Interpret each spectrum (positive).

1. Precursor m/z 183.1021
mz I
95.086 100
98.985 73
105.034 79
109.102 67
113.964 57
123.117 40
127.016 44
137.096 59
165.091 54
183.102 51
By mass alone: 123.117 C9H15+, 109.102 C8H13+, 95.086 C7H11+. Retention 1899 s.

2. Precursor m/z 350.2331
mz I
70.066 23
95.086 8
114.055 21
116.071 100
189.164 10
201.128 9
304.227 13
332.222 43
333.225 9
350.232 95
By mass alone: 116.071 C5H10NO2+, 114.055 C5H8NO2+, 95.086 C7H11+, 70.066 C4H8N+. Retention 1899 s.

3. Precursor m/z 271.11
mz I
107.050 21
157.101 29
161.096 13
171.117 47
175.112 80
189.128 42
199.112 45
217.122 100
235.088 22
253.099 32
By mass alone: 157.101 C12H13+, 107.050 C7H7O+. Retention 1900 s.

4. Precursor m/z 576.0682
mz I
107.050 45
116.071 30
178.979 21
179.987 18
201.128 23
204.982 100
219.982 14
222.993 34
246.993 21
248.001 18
By mass alone: 116.071 C5H10NO2+, 107.050 C7H7O+. Retention 1903 s.

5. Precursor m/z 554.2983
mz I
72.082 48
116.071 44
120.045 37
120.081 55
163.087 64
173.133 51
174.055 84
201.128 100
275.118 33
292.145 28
By mass alone: 120.081 C8H10N+, 116.071 C5H10NO2+, 72.082 C4H10N+. Retention 1903 s.

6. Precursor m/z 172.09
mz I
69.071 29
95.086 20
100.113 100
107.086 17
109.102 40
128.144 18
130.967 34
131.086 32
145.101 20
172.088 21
By mass alone: 131.086 C10H11+, 109.102 C8H13+, 107.086 C8H11+, 95.086 C7H11+, 69.071 C5H9+. Retention 1906 s.

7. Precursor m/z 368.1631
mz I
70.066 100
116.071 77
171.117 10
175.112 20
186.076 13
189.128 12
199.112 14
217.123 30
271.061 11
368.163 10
By mass alone: 171.117 C13H15+, 116.071 C5H10NO2+, 70.066 C4H8N+. Retention 1906 s.

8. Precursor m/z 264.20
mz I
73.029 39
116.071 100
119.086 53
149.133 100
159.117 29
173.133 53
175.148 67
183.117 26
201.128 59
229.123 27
Not annotated. Retention 1910 s.

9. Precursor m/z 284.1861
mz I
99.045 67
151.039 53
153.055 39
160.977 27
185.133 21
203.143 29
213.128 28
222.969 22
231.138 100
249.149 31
By mass alone: 99.045 C5H7O2+. Retention 1913 s.

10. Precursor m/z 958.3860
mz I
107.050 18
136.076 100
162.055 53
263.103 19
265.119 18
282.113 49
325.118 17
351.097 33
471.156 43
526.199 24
By mass alone: 107.050 C7H7O+. Retention 1915 s.

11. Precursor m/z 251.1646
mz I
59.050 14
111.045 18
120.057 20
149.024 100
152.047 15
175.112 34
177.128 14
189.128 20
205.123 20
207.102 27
By mass alone: 111.045 C6H7O2+, 59.050 C3H7O+. Retention 1922 s.

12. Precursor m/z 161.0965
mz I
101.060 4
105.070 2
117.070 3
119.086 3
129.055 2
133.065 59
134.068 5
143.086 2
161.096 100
By mass alone: 119.086 C9H11+, 117.070 C9H9+. Retention 1928 s.

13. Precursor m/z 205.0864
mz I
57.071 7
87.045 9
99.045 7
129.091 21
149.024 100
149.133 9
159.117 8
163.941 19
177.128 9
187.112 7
By mass alone: 129.091 C7H13O2+, 99.045 C5H7O2+, 87.045 C4H7O2+, 57.071 C4H9+. Retention 1930 s.

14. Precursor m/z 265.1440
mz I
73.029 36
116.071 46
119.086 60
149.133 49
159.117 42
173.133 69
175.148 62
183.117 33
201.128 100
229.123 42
By mass alone: 159.117 C12H15+, 119.086 C9H11+, 116.071 C5H10NO2+, 73.029 C3H5O2+. Retention 1934 s.

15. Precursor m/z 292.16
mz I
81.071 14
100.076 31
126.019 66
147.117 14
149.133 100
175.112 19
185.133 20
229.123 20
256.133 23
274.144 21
By mass alone: 100.076 C5H10NO+, 81.071 C6H9+. Retention 1935 s.

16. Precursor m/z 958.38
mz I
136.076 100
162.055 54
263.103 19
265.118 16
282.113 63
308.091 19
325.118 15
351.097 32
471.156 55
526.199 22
No confident match or formula. Retention 1937 s.

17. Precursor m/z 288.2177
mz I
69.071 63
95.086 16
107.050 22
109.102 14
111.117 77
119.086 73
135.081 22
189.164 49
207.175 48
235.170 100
By mass alone: 111.117 C8H15+, 109.102 C8H13+, 95.086 C7H11+, 69.071 C5H9+. Retention 1938 s.

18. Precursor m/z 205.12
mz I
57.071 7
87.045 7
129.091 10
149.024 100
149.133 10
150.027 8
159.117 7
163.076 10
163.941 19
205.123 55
By mass alone: 129.091 C7H13O2+, 87.045 C4H7O2+. Retention 1948 s.

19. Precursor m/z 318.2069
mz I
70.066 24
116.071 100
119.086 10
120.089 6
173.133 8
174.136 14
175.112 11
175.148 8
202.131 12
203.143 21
By mass alone: 119.086 C9H11+, 116.071 C5H10NO2+, 70.066 C4H8N+. Retention 1949 s.

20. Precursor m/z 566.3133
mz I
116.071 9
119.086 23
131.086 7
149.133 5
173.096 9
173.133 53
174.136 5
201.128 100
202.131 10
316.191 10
By mass alone: 131.086 C10H11+, 119.086 C9H11+, 116.071 C5H10NO2+. Retention 1951 s.

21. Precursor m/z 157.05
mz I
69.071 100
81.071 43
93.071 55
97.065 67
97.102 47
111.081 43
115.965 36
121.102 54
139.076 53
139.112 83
By mass alone: 97.065 C6H9O+, 81.071 C6H9+, 69.071 C5H9+. Retention 1957 s.

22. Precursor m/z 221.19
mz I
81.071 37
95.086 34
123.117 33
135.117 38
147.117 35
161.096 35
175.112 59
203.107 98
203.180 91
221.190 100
By mass alone: 147.117 C11H15+, 123.117 C9H15+, 95.086 C7H11+, 81.071 C6H9+. Retention 1962 s.

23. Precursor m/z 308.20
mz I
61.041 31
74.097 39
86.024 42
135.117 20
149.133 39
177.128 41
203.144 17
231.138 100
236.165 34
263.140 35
By mass alone: 86.024 C3H4NO2+, 74.097 C4H12N+. Retention 1974 s.

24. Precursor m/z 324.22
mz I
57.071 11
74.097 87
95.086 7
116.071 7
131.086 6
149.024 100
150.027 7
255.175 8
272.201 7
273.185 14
By mass alone: 131.086 C10H11+, 116.071 C5H10NO2+, 95.086 C7H11+, 74.097 C4H12N+, 57.071 C4H9+. Retention 1982 s.

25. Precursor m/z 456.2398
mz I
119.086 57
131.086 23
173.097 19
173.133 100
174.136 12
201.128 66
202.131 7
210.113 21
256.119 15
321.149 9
By mass alone: 131.086 C10H11+, 119.086 C9H11+. Retention 1983 s.

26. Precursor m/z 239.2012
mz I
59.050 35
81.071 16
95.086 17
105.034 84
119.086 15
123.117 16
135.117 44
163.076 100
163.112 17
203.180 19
By mass alone: 123.117 C9H15+, 95.086 C7H11+, 81.071 C6H9+, 59.050 C3H7O+. Retention 1983 s.

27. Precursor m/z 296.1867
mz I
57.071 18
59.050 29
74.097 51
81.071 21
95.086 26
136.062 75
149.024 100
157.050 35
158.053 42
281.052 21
By mass alone: 95.086 C7H11+, 81.071 C6H9+, 74.097 C4H12N+, 59.050 C3H7O+, 57.071 C4H9+. Retention 1985 s.

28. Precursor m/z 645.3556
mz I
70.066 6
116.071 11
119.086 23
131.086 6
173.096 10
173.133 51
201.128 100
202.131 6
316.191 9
By mass alone: 131.086 C10H11+, 119.086 C9H11+, 116.071 C5H10NO2+, 70.066 C4H8N+. Retention 1985 s.

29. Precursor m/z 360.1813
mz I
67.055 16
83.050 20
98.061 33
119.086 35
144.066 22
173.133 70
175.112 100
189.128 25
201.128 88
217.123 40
By mass alone: 144.066 C6H10NO3+, 119.086 C9H11+, 98.061 C5H8NO+, 83.050 C5H7O+, 67.055 C5H7+. Retention 2001 s.

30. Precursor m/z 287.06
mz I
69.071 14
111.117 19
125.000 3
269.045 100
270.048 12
By mass alone: 69.071 C5H9+. Retention 2013 s.

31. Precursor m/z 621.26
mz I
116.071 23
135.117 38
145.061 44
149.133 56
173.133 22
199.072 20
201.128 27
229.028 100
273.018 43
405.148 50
By mass alone: 145.061 C5H9N2O3+, 116.071 C5H10NO2+. Retention 2024 s.

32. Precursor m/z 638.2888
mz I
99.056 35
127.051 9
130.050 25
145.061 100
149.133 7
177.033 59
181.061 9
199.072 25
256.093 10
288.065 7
By mass alone: 145.061 C5H9N2O3+, 130.050 C5H8NO3+, 127.051 C5H7N2O2+, 99.056 C4H7N2O+. Retention 2028 s.

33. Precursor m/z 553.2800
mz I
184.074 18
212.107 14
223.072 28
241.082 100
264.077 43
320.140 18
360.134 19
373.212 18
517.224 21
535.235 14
Unknown. Retention 2029 s.

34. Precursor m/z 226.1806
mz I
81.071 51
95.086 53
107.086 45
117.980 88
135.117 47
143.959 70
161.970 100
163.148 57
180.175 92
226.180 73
By mass alone: 163.148 C12H19+, 107.086 C8H11+, 95.086 C7H11+, 81.071 C6H9+. Retention 2033 s.

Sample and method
Source: Aspergillus aculeatus
Acquired on: Q Exactive
Study: FAC-MS A terreus
Accession: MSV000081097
